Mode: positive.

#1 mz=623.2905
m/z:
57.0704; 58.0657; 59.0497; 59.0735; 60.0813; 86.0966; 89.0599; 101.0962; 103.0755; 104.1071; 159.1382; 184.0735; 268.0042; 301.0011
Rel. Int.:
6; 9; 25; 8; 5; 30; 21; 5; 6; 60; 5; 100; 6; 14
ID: Fragments with one fitting formula: 104.1071 C5H14NO+, 103.0755 C5H11O2+, 101.0962 C6H13O+, 89.0599 C4H9O2+, 86.0966 C5H12N+, 59.0497 C3H7O+, 58.0657 C3H8N+, 57.0704 C4H9+. Often a marker: 104.1071 (choline), 89.0599 (polyethylene glycol unit); isomers are possible. Retention time: 5.6 min.

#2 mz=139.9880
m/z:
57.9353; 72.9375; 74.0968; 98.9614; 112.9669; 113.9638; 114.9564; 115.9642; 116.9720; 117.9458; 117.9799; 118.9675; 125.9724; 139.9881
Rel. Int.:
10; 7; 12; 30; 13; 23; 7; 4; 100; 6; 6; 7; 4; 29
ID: Reads as inorganic or metal-containing ion. Retention time: 5.6 min.

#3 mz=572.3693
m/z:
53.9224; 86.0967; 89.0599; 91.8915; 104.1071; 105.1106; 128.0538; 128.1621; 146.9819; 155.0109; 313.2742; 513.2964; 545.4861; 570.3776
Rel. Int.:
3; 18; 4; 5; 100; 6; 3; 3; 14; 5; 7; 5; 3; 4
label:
-; C5H12N+; -; -; C5H14NO+; -; -; -; C2H5NaO4P+; -; C19H37O3+; C25H47NaO7P+; -; -
ID: Ion C28H56NNaO7P+, likely [M+Na]+ of C28H56NO7P; structure open. Likely class: Glycerophospholipids. A better scan would help confirm this. Retention time: 5.7 min.

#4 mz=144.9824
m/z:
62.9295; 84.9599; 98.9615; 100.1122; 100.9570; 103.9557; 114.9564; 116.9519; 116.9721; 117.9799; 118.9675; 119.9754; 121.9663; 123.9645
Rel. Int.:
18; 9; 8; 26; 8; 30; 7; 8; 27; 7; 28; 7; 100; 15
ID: Reads as inorganic or metal-containing ion. Retention time: 5.4 min.

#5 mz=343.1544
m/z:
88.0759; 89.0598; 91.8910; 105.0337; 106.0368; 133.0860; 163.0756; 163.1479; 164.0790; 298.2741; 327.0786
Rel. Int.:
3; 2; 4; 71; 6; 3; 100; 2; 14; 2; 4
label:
-; -; -; C7H5O+; -; -; C10H11O2+; -; -; -; -
ID: [M+H]+ of C20H22O5; best candidate, uncertain: Di(propylene glycol) dibenzoate, CC(COCC(C)OC(=O)c1ccccc1)OC(=O)c1ccccc1. Likely class: Benzene and substituted derivatives. Retention time: 5.4 min.
Chance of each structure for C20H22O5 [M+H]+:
60% Di(propylene glycol) dibenzoate, CC(COCC(C)OC(=O)c1ccccc1)OC(=O)c1ccccc1
11% 2-(2-benzoyloxypropoxy)propyl benzoate, CC(COC(=O)c1ccccc1)OCC(C)OC(=O)c1ccccc1
10% 3-(3-benzoyloxypropoxy)propyl benzoate, O=C(OCCCOCCCOC(=O)c1ccccc1)c1ccccc1
9% 2-(1-benzoyloxypropan-2-yloxy)propyl benzoate, CC(COC(=O)c1ccccc1)OC(C)COC(=O)c1ccccc1
10% not listed

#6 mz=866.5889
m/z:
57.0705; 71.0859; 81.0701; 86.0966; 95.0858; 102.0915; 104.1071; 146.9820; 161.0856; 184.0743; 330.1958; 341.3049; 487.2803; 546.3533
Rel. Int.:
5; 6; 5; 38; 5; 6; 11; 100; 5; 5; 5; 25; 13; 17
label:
C4H9+; C5H11+; C6H9+; C5H12N+; C7H11+; C5H12NO+; C5H14NO+; C2H5NaO4P+; -; -; -; C21H41O3+; C23H45NaO7P+; C26H54NNaO7P+
ID: A weak lead: PC 38:3;O2, C46H86NO10P, [M+Na]+. Retention time: 5.5 min.

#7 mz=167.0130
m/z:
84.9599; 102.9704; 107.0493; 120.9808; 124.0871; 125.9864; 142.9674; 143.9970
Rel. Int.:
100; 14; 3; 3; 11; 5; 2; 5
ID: Probably not a sample metabolite as such: calcium adduct ion, CaC5H7N2O2+. Retention time: 5.7 min.

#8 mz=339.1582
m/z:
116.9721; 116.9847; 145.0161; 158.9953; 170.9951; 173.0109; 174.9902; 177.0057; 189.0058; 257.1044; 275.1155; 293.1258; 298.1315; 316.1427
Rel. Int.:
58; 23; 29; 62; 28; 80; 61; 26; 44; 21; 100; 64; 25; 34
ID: No confident match or formula. Retention time: 5.6 min.

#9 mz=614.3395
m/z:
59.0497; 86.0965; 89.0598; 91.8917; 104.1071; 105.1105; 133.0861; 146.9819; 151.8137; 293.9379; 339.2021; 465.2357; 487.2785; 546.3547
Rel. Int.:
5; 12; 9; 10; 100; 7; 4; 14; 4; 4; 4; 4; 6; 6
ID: Fragments with one fitting formula: 104.1071 C5H14NO+, 89.0598 C4H9O2+, 86.0965 C5H12N+, 59.0497 C3H7O+. Often a marker: 104.1071 (choline); isomers are possible. Retention time: 5.6 min.

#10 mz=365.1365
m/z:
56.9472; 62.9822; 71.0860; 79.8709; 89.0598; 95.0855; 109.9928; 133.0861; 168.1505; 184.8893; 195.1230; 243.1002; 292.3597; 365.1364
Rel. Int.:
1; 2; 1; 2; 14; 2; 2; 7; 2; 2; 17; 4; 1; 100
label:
-; -; C5H11+; -; -; C7H11+; -; -; -; -; -; C13H16NaO3+; -; C20H22NaO5+ precursor
ID: Ion C20H22NaO5+, likely [M+Na]+ of C20H22O5; structure open. A better scan would help confirm this. Retention time: 5.5 min.

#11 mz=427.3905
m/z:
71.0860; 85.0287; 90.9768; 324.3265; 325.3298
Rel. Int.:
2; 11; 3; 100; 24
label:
-; C4H5O2+; -; C21H42NO+; -
ID: [M+H]+ of C25H50N2O3; probably carboxymethyl-dimethyl-[3-(octadecanoylamino)propyl]azanium, CCCCCCCCCCCCCCCCCC(=O)NCCC[N+](C)(C)CC(=O)[O-] or a near isomer. Likely class: Carboxylic acids and derivatives. Retention time: 5.5 min.
Chance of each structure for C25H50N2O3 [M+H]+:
80% carboxymethyl-dimethyl-[3-(octadecanoylamino)propyl]azanium, CCCCCCCCCCCCCCCCCC(=O)NCCC[N+](C)(C)CC(=O)[O-]
20% not listed

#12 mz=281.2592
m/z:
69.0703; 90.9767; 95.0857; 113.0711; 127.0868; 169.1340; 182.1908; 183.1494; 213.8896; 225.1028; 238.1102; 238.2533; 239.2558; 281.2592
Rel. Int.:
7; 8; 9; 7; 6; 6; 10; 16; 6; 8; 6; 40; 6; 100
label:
C5H9+; -; C7H11+; C5H9N2O+; C6H11N2O+; C9H17N2O+; C12H24N+; C10H19N2O+; -; -; -; C16H32N+; -; C17H33N2O+ precursor
ID: Tentative composition C17H33N2O+. Retention time: 5.7 min.
Chance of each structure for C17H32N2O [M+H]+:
8% N-cyanohexadecanamide, CCCCCCCCCCCCCCCC(=O)NC#N
6% 3-(7-methyltetradecan-7-yl)-1,2,5-oxadiazole, CCCCCCCC(C)(CCCCCC)c1cnon1
86% not listed

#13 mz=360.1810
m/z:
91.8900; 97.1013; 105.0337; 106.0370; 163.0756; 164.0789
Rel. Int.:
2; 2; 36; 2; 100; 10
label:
-; -; C7H5O+; -; C10H11O2+; -
ID: [M+NH4]+ of C20H22O5; best candidate, uncertain: Di(propylene glycol) dibenzoate, CC(COCC(C)OC(=O)c1ccccc1)OC(=O)c1ccccc1. Likely class: Benzene and substituted derivatives. Retention time: 5.7 min.
Chance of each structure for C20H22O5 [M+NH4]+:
62% Di(propylene glycol) dibenzoate, CC(COCC(C)OC(=O)c1ccccc1)OC(=O)c1ccccc1
14% 2-(2-benzoyloxypropoxy)propyl benzoate, CC(COC(=O)c1ccccc1)OCC(C)OC(=O)c1ccccc1
6% 2-(1-benzoyloxypropan-2-yloxy)propyl benzoate, CC(COC(=O)c1ccccc1)OC(C)COC(=O)c1ccccc1
4% 3-(3-benzoyloxypropoxy)propyl benzoate, O=C(OCCCOCCCOC(=O)c1ccccc1)c1ccccc1
14% not listed

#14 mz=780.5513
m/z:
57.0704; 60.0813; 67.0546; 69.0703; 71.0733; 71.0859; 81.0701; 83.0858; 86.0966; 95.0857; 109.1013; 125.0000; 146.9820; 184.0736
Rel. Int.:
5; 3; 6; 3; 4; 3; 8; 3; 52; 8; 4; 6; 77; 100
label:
C4H9+; -; C5H7+; -; -; -; C6H9+; -; C5H12N+; C7H11+; -; C2H6O4P+; -; C5H15NO4P+
ID: A weak lead: PC 36:5, C44H78NO8P, [M+H]+. Retention time: 5.6 min.

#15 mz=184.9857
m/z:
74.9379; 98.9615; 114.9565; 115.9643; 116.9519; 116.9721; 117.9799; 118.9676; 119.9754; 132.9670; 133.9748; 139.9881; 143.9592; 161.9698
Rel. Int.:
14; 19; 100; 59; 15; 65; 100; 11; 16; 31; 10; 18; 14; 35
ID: Reads as inorganic or metal-containing ion. Retention time: 5.5 min.

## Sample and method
Species: Mus musculus
Instrument: Q Exactive
Study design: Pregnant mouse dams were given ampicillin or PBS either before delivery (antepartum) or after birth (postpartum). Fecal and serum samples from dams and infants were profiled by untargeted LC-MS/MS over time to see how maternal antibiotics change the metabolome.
Material: serum
Method: C18 positive mode DDA Q Exactive
Study: Maternal Infant Mouse Antibiotics
